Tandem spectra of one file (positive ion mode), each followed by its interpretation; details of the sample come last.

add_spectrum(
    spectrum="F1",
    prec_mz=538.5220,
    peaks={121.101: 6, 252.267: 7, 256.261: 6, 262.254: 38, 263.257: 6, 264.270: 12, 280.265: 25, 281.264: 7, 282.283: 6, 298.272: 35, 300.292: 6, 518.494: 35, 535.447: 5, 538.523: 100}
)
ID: Fragments with one fitting formula: 121.101 C9H13+. Eluted at 13.2 min.

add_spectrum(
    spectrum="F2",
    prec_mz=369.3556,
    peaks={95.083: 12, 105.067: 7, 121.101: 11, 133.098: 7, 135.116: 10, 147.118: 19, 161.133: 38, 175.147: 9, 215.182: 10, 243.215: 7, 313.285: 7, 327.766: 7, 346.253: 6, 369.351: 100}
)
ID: Fragments with one fitting formula: 161.133 C12H17+, 147.118 C11H15+, 121.101 C9H13+. Eluted at 13.3 min.

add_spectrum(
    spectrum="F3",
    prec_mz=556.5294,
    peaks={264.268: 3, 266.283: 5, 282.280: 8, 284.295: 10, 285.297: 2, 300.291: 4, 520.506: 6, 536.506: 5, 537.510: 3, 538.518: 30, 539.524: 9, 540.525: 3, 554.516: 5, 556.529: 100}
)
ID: C34H70NO4+; most likely C34H69NO4 as [M+H]+. No structure assigned. Class: Sphingolipids. Eluted at 13.3 min.
Peak assignments: 264.268: C18H34N+; 266.283: C18H36N+; 282.280: C18H36NO+; 284.295: C18H38NO+; 300.291: C18H38NO2+; 538.518: C34H68NO3+ (loss of H2O); 556.529: C34H70NO4+ (precursor)

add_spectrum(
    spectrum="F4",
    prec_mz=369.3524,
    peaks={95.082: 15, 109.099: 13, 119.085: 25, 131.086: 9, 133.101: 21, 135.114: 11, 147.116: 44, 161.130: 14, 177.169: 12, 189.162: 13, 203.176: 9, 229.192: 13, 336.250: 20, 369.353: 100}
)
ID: The ion is C27H45+. Eluted at 13.3 min.

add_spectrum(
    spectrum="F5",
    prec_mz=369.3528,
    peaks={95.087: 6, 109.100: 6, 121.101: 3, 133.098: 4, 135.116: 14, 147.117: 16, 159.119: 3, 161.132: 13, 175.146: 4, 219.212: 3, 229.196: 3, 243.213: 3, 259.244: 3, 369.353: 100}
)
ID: The ion is C27H45+. Eluted at 13.3 min.

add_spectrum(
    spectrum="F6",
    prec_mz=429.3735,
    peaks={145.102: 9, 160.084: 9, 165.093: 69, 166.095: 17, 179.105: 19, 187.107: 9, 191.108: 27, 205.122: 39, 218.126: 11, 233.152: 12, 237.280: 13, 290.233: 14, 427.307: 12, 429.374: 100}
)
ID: Best ion formula, uncertain: C29H49O2+. Eluted at 13.3 min.

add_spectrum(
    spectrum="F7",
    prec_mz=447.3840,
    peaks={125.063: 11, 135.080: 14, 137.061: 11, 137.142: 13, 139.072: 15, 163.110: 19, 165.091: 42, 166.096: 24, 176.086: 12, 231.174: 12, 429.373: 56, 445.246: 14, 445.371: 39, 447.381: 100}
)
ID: C29H51O3+; most likely C29H50O3 as [M+H]+. No structure assigned. Eluted at 13.3 min.

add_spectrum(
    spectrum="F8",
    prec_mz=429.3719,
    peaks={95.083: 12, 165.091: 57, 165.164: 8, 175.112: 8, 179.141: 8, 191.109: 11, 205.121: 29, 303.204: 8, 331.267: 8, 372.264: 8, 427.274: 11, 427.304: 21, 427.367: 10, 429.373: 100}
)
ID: The ion is C29H49O2+. This scan alone may not settle the call. Eluted at 13.3 min.

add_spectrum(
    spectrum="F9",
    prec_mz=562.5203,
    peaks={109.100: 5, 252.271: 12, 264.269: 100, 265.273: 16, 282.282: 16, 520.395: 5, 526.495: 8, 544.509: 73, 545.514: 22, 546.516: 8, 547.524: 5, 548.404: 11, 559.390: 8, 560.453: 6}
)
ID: A weak lead: Cer 36:3;O2, C36H67NO3, [M+H]+. This scan alone may not settle the call. Eluted at 13.3 min.
Peak assignments: 109.100: C8H13+; 264.269: C18H34N+; 544.509: C36H66NO2+ (loss of H2O)

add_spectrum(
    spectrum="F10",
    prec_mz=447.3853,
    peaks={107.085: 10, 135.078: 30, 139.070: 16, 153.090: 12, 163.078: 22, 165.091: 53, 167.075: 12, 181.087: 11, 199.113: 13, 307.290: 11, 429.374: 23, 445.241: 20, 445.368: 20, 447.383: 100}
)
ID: C29H51O3+; most likely C29H50O3 as [M+H]+. No structure assigned. Eluted at 13.3 min.

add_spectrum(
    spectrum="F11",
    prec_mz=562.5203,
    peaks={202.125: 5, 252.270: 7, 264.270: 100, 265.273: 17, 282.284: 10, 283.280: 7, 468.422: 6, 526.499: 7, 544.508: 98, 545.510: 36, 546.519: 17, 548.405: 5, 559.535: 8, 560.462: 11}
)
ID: The ion is C36H68NO3+. This scan alone may not settle the call. Eluted at 13.3 min.

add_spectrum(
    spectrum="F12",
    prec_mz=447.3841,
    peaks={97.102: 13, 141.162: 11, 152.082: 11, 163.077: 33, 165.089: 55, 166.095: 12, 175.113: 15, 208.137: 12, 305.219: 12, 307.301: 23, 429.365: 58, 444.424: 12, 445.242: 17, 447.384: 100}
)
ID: Best ion formula, uncertain: C29H51O3+. Much of the strong signal is not assigned to this ion. Eluted at 13.3 min.

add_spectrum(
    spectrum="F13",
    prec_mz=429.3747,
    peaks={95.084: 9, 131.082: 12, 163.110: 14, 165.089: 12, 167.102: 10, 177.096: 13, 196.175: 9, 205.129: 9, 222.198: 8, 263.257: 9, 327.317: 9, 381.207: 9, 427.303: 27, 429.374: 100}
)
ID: The ion is C29H49O2+. This scan alone may not settle the call. Eluted at 13.3 min.

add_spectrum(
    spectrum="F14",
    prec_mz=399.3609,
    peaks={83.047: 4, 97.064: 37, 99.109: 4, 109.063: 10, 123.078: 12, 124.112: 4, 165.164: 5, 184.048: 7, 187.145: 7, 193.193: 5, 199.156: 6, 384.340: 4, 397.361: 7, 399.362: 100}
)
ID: The ion is C28H47O+. This scan alone may not settle the call. Eluted at 13.3 min.

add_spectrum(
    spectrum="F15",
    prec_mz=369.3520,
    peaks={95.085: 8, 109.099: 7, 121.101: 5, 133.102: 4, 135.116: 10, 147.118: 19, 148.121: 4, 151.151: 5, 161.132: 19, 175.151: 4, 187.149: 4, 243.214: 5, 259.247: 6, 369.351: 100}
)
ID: The ion is C27H45+. Eluted at 13.3 min.

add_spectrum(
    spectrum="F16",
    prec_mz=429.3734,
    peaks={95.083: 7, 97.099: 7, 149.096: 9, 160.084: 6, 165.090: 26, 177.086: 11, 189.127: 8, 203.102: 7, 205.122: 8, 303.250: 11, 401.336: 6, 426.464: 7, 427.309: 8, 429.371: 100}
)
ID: Best ion formula, uncertain: C29H49O2+. Eluted at 13.3 min.

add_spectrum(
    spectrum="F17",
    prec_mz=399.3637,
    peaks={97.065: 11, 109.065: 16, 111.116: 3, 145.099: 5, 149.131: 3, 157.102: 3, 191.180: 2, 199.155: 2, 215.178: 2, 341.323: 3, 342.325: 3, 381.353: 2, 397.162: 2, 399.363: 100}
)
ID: C28H47O+; most likely C28H46O as [M+H]+. No structure assigned. Eluted at 13.4 min.

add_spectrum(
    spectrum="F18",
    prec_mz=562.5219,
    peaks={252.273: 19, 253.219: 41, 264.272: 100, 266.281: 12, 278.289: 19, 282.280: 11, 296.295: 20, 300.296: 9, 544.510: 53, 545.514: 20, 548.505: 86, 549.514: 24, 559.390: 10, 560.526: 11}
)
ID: The ion is C36H68NO3+. Eluted at 13.4 min.
Peak assignments: 282.280: C18H36NO+; 296.295: C19H38NO+; 544.510: C36H66NO2+ (loss of H2O); 548.505: C35H66NO3+ (loss of CH2)

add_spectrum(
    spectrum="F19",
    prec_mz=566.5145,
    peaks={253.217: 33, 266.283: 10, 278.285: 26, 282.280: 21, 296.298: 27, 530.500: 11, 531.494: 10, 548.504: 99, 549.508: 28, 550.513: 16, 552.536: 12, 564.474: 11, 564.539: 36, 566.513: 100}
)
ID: Best ion formula, uncertain: C35H68NO4+. This scan alone may not settle the call. Eluted at 13.4 min.
Peak assignments: 253.217: C16H29O2+; 266.283: C18H36N+; 278.285: C19H36N+; 282.280: C18H36NO+; 548.504: C35H66NO3+ (loss of H2O); 566.513: C35H68NO4+ (precursor)

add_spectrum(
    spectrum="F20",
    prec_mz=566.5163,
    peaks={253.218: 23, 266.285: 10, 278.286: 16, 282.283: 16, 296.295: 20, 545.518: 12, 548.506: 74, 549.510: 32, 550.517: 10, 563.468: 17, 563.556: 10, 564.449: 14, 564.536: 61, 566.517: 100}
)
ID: C35H68NO4+; most likely C35H67NO4 as [M+H]+. No structure assigned. Eluted at 13.4 min.

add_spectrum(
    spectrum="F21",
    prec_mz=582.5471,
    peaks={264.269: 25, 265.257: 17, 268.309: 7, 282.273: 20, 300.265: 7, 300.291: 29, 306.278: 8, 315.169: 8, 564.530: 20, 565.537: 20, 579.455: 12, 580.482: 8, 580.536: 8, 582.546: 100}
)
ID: The ion is C36H72NO4+. Eluted at 13.5 min.

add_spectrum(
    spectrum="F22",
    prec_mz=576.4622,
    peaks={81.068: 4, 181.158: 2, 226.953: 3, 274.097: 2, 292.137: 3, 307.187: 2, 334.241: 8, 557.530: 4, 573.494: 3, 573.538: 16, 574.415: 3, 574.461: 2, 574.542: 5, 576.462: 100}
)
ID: Best ion formula, uncertain: C33H63NNaO5+. This ion alone may not settle the call. Eluted at 13.5 min.

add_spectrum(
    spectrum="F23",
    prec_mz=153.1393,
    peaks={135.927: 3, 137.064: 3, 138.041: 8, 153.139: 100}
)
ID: Best ion formula, uncertain: C9H17N2+. Eluted at 13.5 min.

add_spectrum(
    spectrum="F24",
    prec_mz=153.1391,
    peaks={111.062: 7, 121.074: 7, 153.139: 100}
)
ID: Best ion formula, uncertain: C9H17N2+. This scan alone may not settle the call. Eluted at 13.5 min.

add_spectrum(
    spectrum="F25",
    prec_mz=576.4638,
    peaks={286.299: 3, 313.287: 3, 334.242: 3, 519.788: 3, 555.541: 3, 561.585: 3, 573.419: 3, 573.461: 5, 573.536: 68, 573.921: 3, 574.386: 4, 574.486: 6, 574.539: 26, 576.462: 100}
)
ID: Best ion formula, uncertain: C33H63NNaO5+. This ion alone may not settle the call. Eluted at 13.5 min.

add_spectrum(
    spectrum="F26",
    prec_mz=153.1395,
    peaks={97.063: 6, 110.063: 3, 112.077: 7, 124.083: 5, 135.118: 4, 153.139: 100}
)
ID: Best ion formula, uncertain: C9H17N2+. This scan alone may not settle the call. Eluted at 13.5 min.

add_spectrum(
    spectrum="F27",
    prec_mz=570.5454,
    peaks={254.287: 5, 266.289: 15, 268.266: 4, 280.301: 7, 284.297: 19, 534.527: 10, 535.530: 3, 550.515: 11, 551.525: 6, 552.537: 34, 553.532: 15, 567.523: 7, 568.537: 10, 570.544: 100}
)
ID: Best ion formula, uncertain: C35H72NO4+. This scan alone may not settle the call. Eluted at 13.5 min.

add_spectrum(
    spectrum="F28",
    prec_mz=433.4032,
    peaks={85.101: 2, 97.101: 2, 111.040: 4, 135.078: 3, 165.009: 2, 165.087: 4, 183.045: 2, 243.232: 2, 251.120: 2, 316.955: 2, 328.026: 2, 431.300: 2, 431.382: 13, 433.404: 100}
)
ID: The ion is C29H53O2+. This scan alone may not settle the call. Eluted at 13.5 min.

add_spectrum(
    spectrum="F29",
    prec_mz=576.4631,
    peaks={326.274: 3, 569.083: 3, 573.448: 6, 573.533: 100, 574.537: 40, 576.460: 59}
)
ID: Best ion formula, uncertain: C33H63NNaO5+. Much of the strong signal is not assigned to this ion. Eluted at 13.5 min.

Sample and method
Sample origin: Mus musculus
Instrument: maXis
Preparation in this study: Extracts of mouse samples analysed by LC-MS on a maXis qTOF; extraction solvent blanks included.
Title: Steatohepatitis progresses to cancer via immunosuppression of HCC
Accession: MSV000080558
